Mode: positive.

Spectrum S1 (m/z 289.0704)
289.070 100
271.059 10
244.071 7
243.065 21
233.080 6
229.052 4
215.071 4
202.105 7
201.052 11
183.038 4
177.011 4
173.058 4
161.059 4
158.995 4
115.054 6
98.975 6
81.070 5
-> C15H13O6+; most likely C15H12O6 as [M+H]+. No structure assigned. RT 3.0 min.
Candidates for C15H12O6 [M+H]+, with the chance of each: (R)Semixanthomegnin, COC1=CC(=O)c2c(cc3c(c2O)C(=O)OC(C)C3)C1=O, p=0.10; 4-Hydroxyalternariol 9-methyl ether, COc1cc(O)c2c(=O)oc3c(O)c(O)cc(C)c3c2c1, p=0.03; other, p=0.87
Fragment ions: 115.054 C9H7+; 161.059 C10H9O2+; 173.058 C11H9O2+; 201.052 C12H9O3+ loss of C3H4O3; 215.071 C13H11O3+ loss of C2H2O3; 233.080 C13H13O4+ loss of C2O2; 243.065 C14H11O4+ loss of CH2O2; 271.059 C15H11O5+ loss of H2O; 289.070 C15H13O6+ precursor

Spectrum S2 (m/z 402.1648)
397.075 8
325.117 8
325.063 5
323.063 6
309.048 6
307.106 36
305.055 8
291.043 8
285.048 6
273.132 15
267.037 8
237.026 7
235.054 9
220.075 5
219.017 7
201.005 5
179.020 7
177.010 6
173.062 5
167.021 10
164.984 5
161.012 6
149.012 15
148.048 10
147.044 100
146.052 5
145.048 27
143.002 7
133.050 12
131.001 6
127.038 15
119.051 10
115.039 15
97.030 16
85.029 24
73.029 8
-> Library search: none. Formula: undetermined. Fragments with one fitting formula: 97.030 C5H5O2+, 85.029 C4H5O2+, 73.029 C3H5O2+. RT 2.7 min.

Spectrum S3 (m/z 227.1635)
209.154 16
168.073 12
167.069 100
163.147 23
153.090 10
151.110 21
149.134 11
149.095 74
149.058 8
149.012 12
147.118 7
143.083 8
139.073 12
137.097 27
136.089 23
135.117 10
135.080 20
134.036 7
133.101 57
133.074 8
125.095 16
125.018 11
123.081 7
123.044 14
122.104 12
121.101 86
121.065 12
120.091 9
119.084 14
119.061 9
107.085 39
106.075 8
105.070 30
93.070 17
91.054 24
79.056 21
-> Composition C13H23O3+; not identified further. Possibly formed in the source. RT 3.0 min.
Fragment ions: 91.054 C7H7+; 93.070 C7H9+; 105.070 C8H9+; 107.085 C8H11+; 119.084 C9H11+; 121.065 C8H9O+; 121.101 C9H13+; 123.044 C7H7O2+; 123.081 C8H11O+; 125.095 C8H13O+; 133.101 C10H13+ loss of C3H10O3; 135.117 C10H15+ loss of C3H8O3; 137.097 C9H13O+ loss of C4H10O2; 149.095 C10H13O+ loss of C3H10O2; 151.110 C10H15O+ loss of C3H8O2; 153.090 C9H13O2+ loss of C4H10O; 163.147 C12H19+ loss of CH2O2 + H2O; 209.154 C13H21O2+ loss of H2O

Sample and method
Species: Malus domestica
Mass spectrometer: maXis
Extract: ethanol-water (9:1)
Method: maXis Impact HD, C18, positive
Strain: Fuji
Material: apple cider
